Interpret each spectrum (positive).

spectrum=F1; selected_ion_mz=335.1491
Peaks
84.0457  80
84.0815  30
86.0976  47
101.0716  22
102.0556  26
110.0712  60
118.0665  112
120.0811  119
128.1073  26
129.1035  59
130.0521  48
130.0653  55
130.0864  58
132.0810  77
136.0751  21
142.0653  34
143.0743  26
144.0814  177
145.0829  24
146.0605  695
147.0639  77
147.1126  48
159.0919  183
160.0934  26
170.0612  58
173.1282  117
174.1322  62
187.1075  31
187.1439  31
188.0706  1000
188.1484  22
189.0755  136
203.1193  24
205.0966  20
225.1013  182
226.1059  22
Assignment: By mass alone: 159.0919 C10H11N2+, 144.0814 C10H10N+, 132.0810 C9H10N+, 130.0864 C6H12NO2+, 130.0653 C9H8N+, 110.0712 C5H8N3+. Often a marker: 159.0919 (tryptophan immonium); isomers are possible. RT 2.4 min.

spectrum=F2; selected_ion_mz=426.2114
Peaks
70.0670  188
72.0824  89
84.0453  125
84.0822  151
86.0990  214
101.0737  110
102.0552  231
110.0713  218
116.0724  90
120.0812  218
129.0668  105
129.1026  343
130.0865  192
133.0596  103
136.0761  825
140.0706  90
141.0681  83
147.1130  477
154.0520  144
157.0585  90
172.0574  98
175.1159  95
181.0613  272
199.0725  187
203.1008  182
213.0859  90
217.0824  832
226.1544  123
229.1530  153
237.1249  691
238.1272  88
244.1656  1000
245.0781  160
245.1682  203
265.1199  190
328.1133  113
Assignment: By mass alone: 147.1130 C6H15N2O2+, 140.0706 C7H10NO2+, 130.0865 C6H12NO2+, 110.0713 C5H8N3+, 102.0552 C4H8NO2+. Often a marker: 110.0713 (histidine immonium); isomers are possible. RT 2.5 min.

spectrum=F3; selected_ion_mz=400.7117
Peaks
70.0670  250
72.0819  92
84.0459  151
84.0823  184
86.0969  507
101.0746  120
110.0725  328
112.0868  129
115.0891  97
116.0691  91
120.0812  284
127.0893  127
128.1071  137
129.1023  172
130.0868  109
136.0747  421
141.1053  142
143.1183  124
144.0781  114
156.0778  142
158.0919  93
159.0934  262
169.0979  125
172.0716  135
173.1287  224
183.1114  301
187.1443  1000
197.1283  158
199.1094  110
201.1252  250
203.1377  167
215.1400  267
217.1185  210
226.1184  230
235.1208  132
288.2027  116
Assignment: By mass alone: 173.1287 C8H17N2O2+, 172.0716 C6H10N3O3+, 169.0979 C8H13N2O2+, 143.1183 C7H15N2O+, 130.0868 C6H12NO2+, 128.1071 C7H14NO+, 112.0868 C5H10N3+, 86.0969 C5H12N+. Often a marker: 86.0969 (leucine or isoleucine immonium); isomers are possible. RT 2.6 min.

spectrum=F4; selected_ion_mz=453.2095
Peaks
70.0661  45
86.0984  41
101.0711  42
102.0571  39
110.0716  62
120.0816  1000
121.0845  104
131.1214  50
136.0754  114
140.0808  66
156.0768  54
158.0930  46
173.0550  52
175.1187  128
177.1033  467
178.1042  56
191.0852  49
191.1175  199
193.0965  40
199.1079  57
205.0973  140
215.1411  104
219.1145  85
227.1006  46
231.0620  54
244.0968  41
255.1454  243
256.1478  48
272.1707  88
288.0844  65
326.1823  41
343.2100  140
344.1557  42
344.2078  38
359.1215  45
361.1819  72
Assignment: By mass alone: 156.0768 C6H10N3O2+, 110.0716 C5H8N3+. RT 2.4 min.

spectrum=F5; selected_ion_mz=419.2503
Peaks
72.0828  307
84.0453  111 <C4H6NO+>
84.0823  94
86.0976  598
110.0728  182
116.0709  801 <C5H10NO2+>
117.0749  91
120.0812  140
129.1017  312
130.0875  102 <C6H12NO2+>
132.1027  160 <C6H14NO2+>
136.0759  136
141.0664  191 <C6H9N2O2+>
143.0811  350 <C6H11N2O2+>
143.1177  773 <C7H15N2O+>
147.1122  167 <C6H15N2O2+>
155.1190  132 <C8H15N2O+>
158.0930  134 <C6H12N3O2+>
159.0773  134 <C6H11N2O3+>
161.0920  635 <C6H13N2O3+>
168.0782  131 <C9H12O3+•>
171.0770  1000 <C7H11N2O3+>
171.1129  120 <C8H15N2O2+>
173.1287  583 <C8H17N2O2+>
183.1115  183
186.0893  142
187.1077  176 <C8H15N2O3+>
189.0865  359 <C7H13N2O4+>
195.0877  162
201.1239  237 <C9H17N2O3+>
226.1193  93 <C10H16N3O3+>
231.1702  307 <C11H23N2O3+>
242.1509  127 <C11H20N3O3+>
262.1404  244 <C10H20N3O5+>
270.1447  237 <C12H20N3O4+>
373.1718  100
Assignment: Ion C18H35N4O7+, likely [M+H]+ of C18H34N4O7; structure open. RT 2.6 min.
Chance of each structure for C18H34N4O7 [M+H]+: CC(C)CC(NC(=O)C(NC(=O)C(NC(=O)C(N)CO)C(C)O)C(C)C)C(=O)O 0.17; CCC(C)C(NC(=O)C(NC(=O)C(NC(=O)C(N)CO)C(C)O)C(C)C)C(=O)O (in silico) 0.05; something else 0.78

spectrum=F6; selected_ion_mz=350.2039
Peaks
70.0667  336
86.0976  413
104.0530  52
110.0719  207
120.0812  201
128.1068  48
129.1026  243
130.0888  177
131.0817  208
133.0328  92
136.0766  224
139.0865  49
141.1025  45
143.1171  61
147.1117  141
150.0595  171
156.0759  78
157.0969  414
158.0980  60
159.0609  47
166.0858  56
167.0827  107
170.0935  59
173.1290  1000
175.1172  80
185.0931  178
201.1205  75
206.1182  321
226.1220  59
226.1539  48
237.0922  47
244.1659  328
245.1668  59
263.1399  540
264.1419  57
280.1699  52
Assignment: By mass alone: 173.1290 C8H17N2O2+, 131.0817 C5H11N2O2+, 110.0719 C5H8N3+. Often a marker: 110.0719 (histidine immonium); isomers are possible. RT 2.5 min.

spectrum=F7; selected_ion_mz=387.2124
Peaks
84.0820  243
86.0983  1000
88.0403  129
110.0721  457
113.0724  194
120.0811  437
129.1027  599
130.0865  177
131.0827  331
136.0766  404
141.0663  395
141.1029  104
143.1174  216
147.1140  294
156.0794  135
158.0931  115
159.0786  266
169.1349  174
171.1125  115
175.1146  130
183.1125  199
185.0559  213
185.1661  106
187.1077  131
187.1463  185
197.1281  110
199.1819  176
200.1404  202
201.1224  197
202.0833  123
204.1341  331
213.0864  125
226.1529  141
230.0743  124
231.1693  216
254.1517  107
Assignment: By mass alone: 158.0931 C6H12N3O2+, 141.1029 C7H13N2O+, 141.0663 C6H9N2O2+, 130.0865 C6H12NO2+. RT 2.6 min.

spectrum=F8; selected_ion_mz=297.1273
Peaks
84.0454  59 <C4H6NO+>
84.0815  78 <C5H10N+>
86.0978  58
93.0732  27
103.0531  52
110.0722  166
120.0815  1000
121.0859  98
129.0668  30
129.1013  83
130.0878  98
136.0748  106
141.1065  29
147.1090  44
150.0552  45 <C8H8NO2+>
158.0977  31
159.0917  40 <C10H11N2+>
175.1183  31
187.1451  33
190.1319  26
195.0913  30
235.1161  32
Assignment: [M+H]+ of C14H20N2O3S; a weak lead is H-Phe-Met-OH, CSCCC(NC(=O)C(N)Cc1ccccc1)C(=O)O or something close to it. Likely class: Carboxylic acids and derivatives. RT 2.5 min.
Chance of each structure for C14H20N2O3S [M+H]+: H-Phe-Met-OH, CSCCC(NC(=O)C(N)Cc1ccccc1)C(=O)O 0.68; something else 0.32

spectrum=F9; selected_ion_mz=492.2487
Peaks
84.0456  151
86.0978  171
101.0720  342 <C4H9N2O+>
104.0535  295 <C4H10NS+>
110.0721  119 <C5H8N3+>
119.0825  669 <C4H11N2O2+>
120.0810  210
129.0652  138
132.1014  188 <C6H14NO2+>
136.0771  160
150.0576  156
160.0801  571 <C7H14NOS+>
195.0766  275 <C9H11N2O3+>
196.1438  150
197.1281  711 <C10H17N2O2+>
198.1310  104
201.1242  274 <C9H17N2O3+>
202.1196  177 <C8H16N3O3+>
205.1011  269
212.1032  171 <C9H14N3O3+>
213.0863  137 <C7H11N5O3+•>
215.0846  262 <C9H15N2O2S+>
229.1160  136
230.0764  121 <C14H14OS+•>
230.1141  1000 <C9H16N3O4+>
231.1142  133 <C13H15N2O2+>
233.0972  126 <C17H13O+>
242.1499  977 <C11H20N3O3+>
243.1347  858 <C11H19N2O4+>
244.1355  139
260.1599  227 <C17H24S+•>
263.1424  130 <C11H23N2O3S+>
279.1341  213 <C14H19N2O4+>
283.1293  178 <C13H19N2O5+>
343.1430  220 <C14H23N4O4S+>
344.1830  130 <C15H26N3O6+>
Assignment: Ion C20H38N5O7S+, likely [M+H]+ of C20H37N5O7S; structure open. RT 2.6 min.
Chance of each structure for C20H37N5O7S [M+H]+: CSCCC(N)C(=O)NC(C(=O)NC(CCC(N)=O)C(=O)NC(CC(C)C)C(=O)O)C(C)O (in silico) 0.08; CCC(C)C(NC(=O)C(CCC(N)=O)NC(=O)C(NC(=O)C(N)CCSC)C(C)O)C(=O)O (in silico) 0.04; something else 0.88

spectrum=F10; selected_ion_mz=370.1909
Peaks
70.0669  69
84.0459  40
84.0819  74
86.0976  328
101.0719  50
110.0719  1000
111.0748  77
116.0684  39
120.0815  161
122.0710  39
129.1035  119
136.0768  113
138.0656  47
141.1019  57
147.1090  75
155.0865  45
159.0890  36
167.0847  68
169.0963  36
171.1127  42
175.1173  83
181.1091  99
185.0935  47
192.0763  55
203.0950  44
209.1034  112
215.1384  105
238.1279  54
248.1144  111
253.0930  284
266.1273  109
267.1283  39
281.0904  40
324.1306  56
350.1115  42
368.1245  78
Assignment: By mass alone: 110.0719 C5H8N3+. Often a marker: 110.0719 (histidine immonium); isomers are possible. RT 2.5 min.

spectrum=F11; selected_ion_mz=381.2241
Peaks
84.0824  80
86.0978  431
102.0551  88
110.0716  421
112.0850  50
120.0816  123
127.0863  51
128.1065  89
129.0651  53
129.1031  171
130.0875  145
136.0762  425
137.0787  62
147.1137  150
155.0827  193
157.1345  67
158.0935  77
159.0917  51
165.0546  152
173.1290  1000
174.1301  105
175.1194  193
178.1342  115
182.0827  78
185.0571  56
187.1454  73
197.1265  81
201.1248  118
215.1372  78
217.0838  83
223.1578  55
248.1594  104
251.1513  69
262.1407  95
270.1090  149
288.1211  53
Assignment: By mass alone: 173.1290 C8H17N2O2+, 159.0917 C10H11N2+, 110.0716 C5H8N3+, 102.0551 C4H8NO2+. Often a marker: 110.0716 (histidine immonium); isomers are possible. RT 2.6 min.

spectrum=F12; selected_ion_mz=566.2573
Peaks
84.0456  141
86.0975  69 <C5H12N+>
90.0560  71 <C3H8NO2+>
101.0716  62 <C4H9N2O+>
102.0566  231
110.0714  289 <C5H8N3+>
129.0672  87
136.0763  593
155.0809  80
167.0922  101
173.0918  170 <C7H13N2O3+>
187.1080  90 <C8H15N2O3+>
195.0883  139 <C8H11N4O2+>
201.0873  1000 <C8H13N2O4+>
202.0908  116
219.0958  104
221.0935  83
224.1135  142 <C8H18NO6+>
251.1514  67 <C12H19N4O2+>
252.1075  99 <C9H18NO7+>
258.1081  86 <C10H16N3O5+>
309.1305  136
337.1984  279
338.2011  83
352.1730  63
365.1918  185 <C15H29N2O8+>
379.1855  88
380.1697  143
394.2186  107 <C16H32N3O8+>
395.1662  83
421.6921  104
422.2149  240
465.2569  171
493.2514  246
494.2568  108
509.2119  148 <C22H31N5O9+•>
Assignment: Tentative composition C24H36N7O9+. RT 2.5 min.

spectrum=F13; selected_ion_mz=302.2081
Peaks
72.0820  79
84.0440  42 <C4H6NO+>
84.0823  152
86.0975  1000 <C5H12N+>
87.1015  75
91.0562  76
104.0547  75
110.0715  220 <C5H8N3+>
115.0875  41 <C5H11N2O+>
116.0716  76 <C5H10NO2+>
118.0863  95 <C5H12NO2+>
119.0525  75
120.0812  386
129.1025  239
130.0845  92
131.0832  66
136.0753  202
141.1049  66
143.1174  84 <C7H15N2O+>
144.1012  110 <C7H14NO2+>
147.1127  128 <C6H15N2O2+>
152.1460  39
155.1220  41
156.0796  38
157.1332  583 <C8H17N2O+>
158.0962  104 <C11H12N+>
158.1327  58
171.1142  41
172.1142  49
175.1203  155
181.0985  49
185.1309  68
201.1253  89
215.1170  38
231.1670  41
258.1791  40
Assignment: Ion C14H28N3O4+, likely [M+H]+ of C14H27N3O4; structure open. RT 2.6 min.
Chance of each structure for C14H27N3O4 [M+H]+: Ala-Ile-Val, CCC(C)C(NC(=O)C(C)N)C(=O)NC(C(=O)O)C(C)C 0.06; Ala-Leu-Val, CC(C)CC(NC(=O)C(C)N)C(=O)NC(C(=O)O)C(C)C 0.04; something else 0.90

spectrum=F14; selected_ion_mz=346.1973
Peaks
70.0666  119
72.0826  170
84.0823  174
86.0972  431 <C5H12N+>
88.0400  80 <C3H6NO2+>
110.0718  540 <C5H8N3+>
112.0858  73
116.0710  73 <C5H10NO2+>
118.0868  87 <C5H12NO2+>
120.0818  353
129.1017  182
130.0865  234 <C6H12NO2+>
132.1012  74 <C6H14NO2+>
136.0778  103
141.1016  196 <C7H13N2O+>
143.1197  76
147.1127  224 <C6H15N2O2+>
155.1163  76
156.1028  239 <C8H14NO2+>
157.1035  67
159.0842  110
164.1178  182 <C9H14N3+>
169.0980  123 <C8H13N2O2+>
175.1206  204
183.1117  152
184.0972  91 <C9H14NO3+>
187.1076  258 <C8H15N2O3+>
201.1230  1000 <C9H17N2O3+>
202.1254  102
204.1342  81 <C8H18N3O3+>
209.1386  198 <C9H21O5+>
212.0948  91
225.0986  92
229.1176  126
237.1286  89
247.1295  88 <C10H19N2O5+ loss of C5H9NO>
Assignment: Tentative composition C15H28N3O6+. RT 2.6 min.
Chance of each structure for C15H27N3O6 [M+H]+: Leu-Asp-Val, CC(C)CC(N)C(=O)NC(CC(=O)O)C(=O)NC(C(=O)O)C(C)C 0.16; Ile-Asp-Val, CCC(C)C(N)C(=O)NC(CC(=O)O)C(=O)NC(C(=O)O)C(C)C 0.07; Asp-Ile-Val, CCC(C)C(NC(=O)C(N)CC(=O)O)C(=O)NC(C(=O)O)C(C)C 0.06; Asp-Leu-Val, CC(C)CC(NC(=O)C(N)CC(=O)O)C(=O)NC(C(=O)O)C(C)C 0.05; Val-Asp-Ile, CCC(C)C(NC(=O)C(CC(=O)O)NC(=O)C(N)C(C)C)C(=O)O 0.04; something else 0.62

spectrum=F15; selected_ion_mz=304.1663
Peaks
70.0656  18
72.0821  18
84.0836  33
86.0975  60 <C5H12N+>
98.0620  21
103.0533  21
110.0725  51
115.0554  45 <C9H7+>
116.0715  30
117.0573  33
118.0668  21
120.0810  101
127.0872  26
129.1022  48
130.0660  167 <C9H8N+>
131.0714  26
132.0808  465 <C9H10N+>
133.0844  44
136.0759  31
142.0648  111 <C10H8N+>
143.0707  23
143.1181  22
144.0809  357 <C10H10N+>
145.0837  21
146.0589  43
158.0883  17
159.0923  1000 <C10H11N2+>
160.0953  82
170.0598  215 <C11H8NO+>
171.0632  15
175.1171  27
188.0707  108 <C11H10NO2+>
205.0980  18
207.1127  17
241.1293  15
287.1393  57 <C16H19N2O3+ loss of NH3>
Assignment: [M+H]+ of C16H21N3O3; probably tryptophylvaline, CC(C)C(NC(=O)C(N)Cc1c[nH]c2ccccc12)C(=O)O or a near isomer. RT 2.6 min.
Chance of each structure for C16H21N3O3 [M+H]+: tryptophylvaline, CC(C)C(NC(=O)C(N)Cc1c[nH]c2ccccc12)C(=O)O 0.71; something else 0.29

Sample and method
Species: Mus musculus
Instrument: impact
Preparation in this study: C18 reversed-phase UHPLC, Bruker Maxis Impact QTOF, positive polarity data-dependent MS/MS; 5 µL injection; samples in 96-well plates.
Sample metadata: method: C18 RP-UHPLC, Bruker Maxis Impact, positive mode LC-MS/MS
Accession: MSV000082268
